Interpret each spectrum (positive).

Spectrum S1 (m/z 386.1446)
277.1072; 0.45 <C15H17O5+ loss of C2H7NO4>
287.1276; 0.51
305.1027; 0.77 <C16H17O6+ loss of CH7NO3>
305.1390; 0.45
322.1310; 0.38
323.1139; 0.77
333.0971; 0.69 <C17H17O7+ loss of 2 H2O + NH3>
333.1342; 1.00
350.1268; 0.40
351.1069; 0.96 <C17H19O8+ loss of H2O + NH3>
351.1427; 0.90
368.1328; 0.52
369.1141; 0.76
369.1558; 0.46
Annotation: Likely formula C17H20O9 ([M+NH4]+, ion C17H24NO9+). Retention 216 s.

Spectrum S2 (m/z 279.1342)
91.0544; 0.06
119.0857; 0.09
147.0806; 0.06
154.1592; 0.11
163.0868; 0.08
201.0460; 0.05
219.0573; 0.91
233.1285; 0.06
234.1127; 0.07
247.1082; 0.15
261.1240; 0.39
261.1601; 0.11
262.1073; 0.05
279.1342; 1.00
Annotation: Composition C14H19N2O4+; not identified further. A better scan would help confirm this. Retention 217 s.

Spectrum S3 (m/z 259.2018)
96.0793; 0.06
97.0633; 0.05
100.0742; 0.15
100.1106; 0.05
114.0899; 0.77
115.0739; 0.05
129.0910; 0.20 <C7H13O2+ loss of C6H14N2O>
142.0323; 0.19
146.1176; 0.50 <C7H16NO2+ loss of C6H11NO>
192.1022; 0.09
227.1759; 0.09 <C12H23N2O2+ loss of CH4O>
242.1397; 0.07
242.1753; 0.90 <C13H24NO3+ loss of NH3>
259.2025; 1.00 <precursor>
Annotation: Likely formula C13H26N2O3 ([M+H]+, ion C13H27N2O3+). A better scan would help confirm this. Retention 210 s.

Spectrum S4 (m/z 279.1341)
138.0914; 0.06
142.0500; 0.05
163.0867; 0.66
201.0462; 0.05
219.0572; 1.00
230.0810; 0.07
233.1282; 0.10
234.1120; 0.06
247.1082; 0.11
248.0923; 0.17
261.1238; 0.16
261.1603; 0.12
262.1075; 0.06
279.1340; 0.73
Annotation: Composition C14H19N2O4+; not identified further. A better scan would help confirm this. Retention 211 s.

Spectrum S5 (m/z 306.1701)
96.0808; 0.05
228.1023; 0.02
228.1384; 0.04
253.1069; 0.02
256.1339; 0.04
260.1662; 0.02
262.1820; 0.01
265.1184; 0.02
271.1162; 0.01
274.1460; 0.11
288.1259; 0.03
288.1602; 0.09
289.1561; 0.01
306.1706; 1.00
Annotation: Likely formula C17H23NO4 ([M+H]+, ion C17H24NO4+). Retention 207 s.

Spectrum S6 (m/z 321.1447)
157.1014; 0.07 <C12H13+ loss of C4H8N2O5>
171.1171; 0.07 <C13H15+ loss of C3H6N2O5>
173.0966; 0.07 <C12H13O+ loss of C4H8N2O4>
201.0918; 0.07 <C13H13O2+ loss of C3H8N2O3>
213.1270; 0.09 <C15H17O+ loss of CH4N2O4>
215.1056; 0.11
241.1223; 0.07
261.1211; 0.07
271.1080; 0.09 <C15H15N2O3+ loss of CH6O2>
275.1362; 0.09
289.1180; 0.14 <C15H17N2O4+ loss of CH4O>
303.1325; 0.26
303.1688; 0.09
321.1446; 1.00 <precursor>
Annotation: Composition C16H21N2O5+; not identified further. A better scan would help confirm this. Retention 224 s.
Ranked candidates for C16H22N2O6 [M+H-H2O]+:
- Pyriferine b, C=C1CCC(OC)C(=O)C1=C(O)C1(C)NC(=O)CCC(N)C(=O)O1 (16%)
- none of these (84%)

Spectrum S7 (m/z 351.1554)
101.0600; 0.10 <C5H9O2+>
157.1014; 0.07 <C12H13+ loss of C5H10N2O6>
173.0966; 0.07 <C12H13O+ loss of C5H10N2O5>
273.1209; 0.10 <C12H19NO6+•>
287.1306; 0.09
291.1331; 0.12
301.1182; 0.18 <C16H17N2O4+ loss of CH6O2>
305.1503; 0.10 <C16H21N2O4+ loss of CH2O2>
310.1279; 0.08 <C15H20NO6+ loss of C2H3N>
315.1280; 0.07
319.1290; 0.43 <C16H19N2O5+ loss of CH4O>
333.1427; 0.38
334.1279; 0.08 <C17H20NO6+ loss of NH3>
351.1551; 1.00 <precursor>
Annotation: Likely formula C17H22N2O6 ([M+H]+, ion C17H23N2O6+). A better scan would help confirm this. Retention 222 s.
Ranked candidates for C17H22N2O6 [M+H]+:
- COCCNC(=O)c1c(-c2ccc(OC)c(OC)c2)noc1C(C)O (11%)
- COC(=O)C1=C(Nc2cc(OC)c(OC)cc2C)C(=O)N(CCO)C1 (6%)
- NC1C2C(CC(=O)O)OCC=C3CN4CCC1(C(=O)C(=O)O)C4CC32 (6%)
- none of these (77%)

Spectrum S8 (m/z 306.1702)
96.0808; 0.07 <C6H10N+>
214.0868; 0.02
228.1391; 0.03 <C15H18NO+ loss of C2H6O3>
246.1142; 0.02
253.1080; 0.03
253.1427; 0.04 <C14H21O4+ loss of C3H3N>
256.1338; 0.05 <C16H18NO2+ loss of CH6O2>
260.1650; 0.04 <C16H22NO2+ loss of CH2O2>
274.1079; 0.13
274.1440; 0.11 <C16H20NO3+ loss of CH4O>
288.1241; 0.08
288.1604; 0.10 <C17H22NO3+ loss of H2O>
288.1957; 0.03
306.1707; 1.00 <precursor>
Annotation: Composition C17H24NO4+; not identified further. Retention 229 s.

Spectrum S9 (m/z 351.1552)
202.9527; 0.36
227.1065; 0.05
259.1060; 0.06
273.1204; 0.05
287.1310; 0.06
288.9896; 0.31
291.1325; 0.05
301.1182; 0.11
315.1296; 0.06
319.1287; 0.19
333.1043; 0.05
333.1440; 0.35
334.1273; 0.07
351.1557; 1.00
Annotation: Tentative composition C17H23N2O6+. Retention 207 s.

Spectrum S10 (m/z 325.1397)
142.0976; 0.32
154.0978; 0.21
210.1603; 0.50
261.1152; 0.24
262.1077; 0.19 <C14H16NO4+ loss of CH5NO2>
265.1188; 0.18 <C13H17N2O4+ loss of C2H4O2>
275.1025; 0.17 <C14H15N2O4+ loss of CH6O2>
279.1333; 0.25 <C14H19N2O4+ loss of CH2O2>
289.1105; 0.20
293.1136; 0.41 <C14H17N2O5+ loss of CH4O>
307.1268; 0.64
307.1725; 0.39
308.1133; 0.33 <C15H18NO6+ loss of NH3>
325.1384; 1.00 <precursor>
Annotation: Likely formula C15H20N2O6 ([M+H]+, ion C15H21N2O6+). Class: Carboxylic acids and derivatives. A better scan would help confirm this. Retention 211 s.
Ranked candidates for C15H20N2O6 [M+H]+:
- COc1ccc(CC(NC(=O)CCC(N)C(=O)O)C(=O)O)cc1 (in silico) (7%)
- COC(=O)C(Cc1ccc(O)cc1)NC(=O)CCC(N)C(=O)O (in silico) (7%)
- none of these (86%)

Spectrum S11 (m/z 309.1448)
124.0759; 0.11 <C7H10NO+ loss of C8H11NO4>
150.0778; 0.09
202.1225; 0.08 <C13H16NO+ loss of C2H5NO4>
203.1049; 0.08
245.1193; 0.09
246.1125; 0.10 <C14H16NO3+ loss of CH5NO2>
249.1231; 0.10 <C13H17N2O3+ loss of C2H4O2>
263.1370; 0.09
264.1224; 0.11 <C14H18NO4+ loss of CH3NO>
277.1184; 0.27 <C14H17N2O4+ loss of CH4O>
291.1327; 0.34
291.1698; 0.16
292.1181; 0.17 <C15H18NO5+ loss of NH3>
309.1446; 1.00 <precursor>
Annotation: Composition C15H21N2O5+; not identified further. A better scan would help confirm this. Retention 229 s.

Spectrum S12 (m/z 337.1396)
138.0914; 0.14 <C8H12NO+ loss of C8H9NO5>
259.1062; 0.13 <C11H17NO6+•>
273.1151; 0.11
274.0716; 0.20 <C14H12NO5+ loss of C2H9NO>
277.1186; 0.13 <C14H17N2O4+ loss of C2H4O2>
287.1022; 0.15 <C15H15N2O4+ loss of CH6O2>
288.0871; 0.11 <C15H14NO5+ loss of CH7NO>
291.1309; 0.15
305.1138; 0.39 <C15H17N2O5+ loss of CH4O>
306.0975; 0.48 <C15H16NO6+ loss of CH5N>
319.1278; 0.47
319.1648; 0.25
320.1132; 0.15 <C16H18NO6+ loss of NH3>
337.1382; 1.00 <precursor>
Annotation: Composition C16H21N2O6+; not identified further. A better scan would help confirm this. Retention 220 s.

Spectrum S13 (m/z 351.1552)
83.0493; 0.06 <C5H7O+>
157.1016; 0.06 <C12H13+ loss of C5H10N2O6>
259.1073; 0.06 <C14H15N2O3+ loss of C3H8O3>
273.1195; 0.07
274.1082; 0.08 <C15H16NO4+ loss of C2H7NO2>
287.1305; 0.06
291.1337; 0.08 <C15H19N2O4+ loss of C2H4O2>
301.1176; 0.09 <C16H17N2O4+ loss of CH6O2>
305.1482; 0.08
315.1271; 0.08
319.1292; 0.32 <C16H19N2O5+ loss of CH4O>
333.1045; 0.09
333.1435; 0.32
351.1554; 1.00 <precursor>
Annotation: Tentative composition C17H23N2O6+. Retention 214 s.

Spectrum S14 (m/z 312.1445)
214.1433; 0.28 <C11H20NO3+ loss of C4H2O3>
244.0971; 0.36 <C14H14NO3+ loss of CH8O3>
248.0910; 0.23 <C13H14NO4+ loss of C2H8O2>
248.1277; 0.31 <C14H18NO3+ loss of CH2O2 + H2O>
262.1077; 0.27 <C14H16NO4+ loss of CH6O2>
266.1035; 0.25 <C13H16NO5+ loss of C2H6O>
266.1377; 0.30
276.1238; 0.28 <C15H18NO4+ loss of 2 H2O>
280.1186; 0.22 <C14H18NO5+ loss of CH4O>
294.0980; 0.51
294.1346; 0.80 <C15H20NO5+ loss of H2O>
294.2010; 0.27
295.1254; 0.19
312.1460; 1.00 <precursor>
Annotation: Likely formula C15H21NO6 ([M+H]+, ion C15H22NO6+). Retention 212 s.

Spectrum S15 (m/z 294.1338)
124.0758; 0.19 <C7H10NO+ loss of C8H10O4>
202.0855; 0.08 <C12H12NO2+ loss of C3H8O3>
208.0972; 0.18 <C11H14NO3+ loss of C4H6O2>
216.1022; 0.37 <C13H14NO2+ loss of C2H6O3>
234.1132; 0.13 <C13H16NO3+ loss of C2H4O2>
244.0966; 0.13 <C14H14NO3+ loss of CH6O2>
248.1276; 0.11 <C14H18NO3+ loss of CH2O2>
249.1282; 0.08
250.1441; 0.10 <C14H20NO3+ loss of CO2>
262.1070; 0.39 <C14H16NO4+ loss of CH4O>
276.0872; 0.60
276.1235; 0.40 <C15H18NO4+ loss of H2O>
276.1968; 0.08
294.1346; 1.00 <precursor>
Annotation: Composition C15H20NO5+; not identified further. Retention 224 s.

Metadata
Source given for the study: environmental samples
Mass spectrometer: Q Exactive
Method: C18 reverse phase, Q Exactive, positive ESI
Extract: solid phase extraction (PPL), methanol
Material: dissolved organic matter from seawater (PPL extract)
Project: Lab ETNP 2017 and 2018
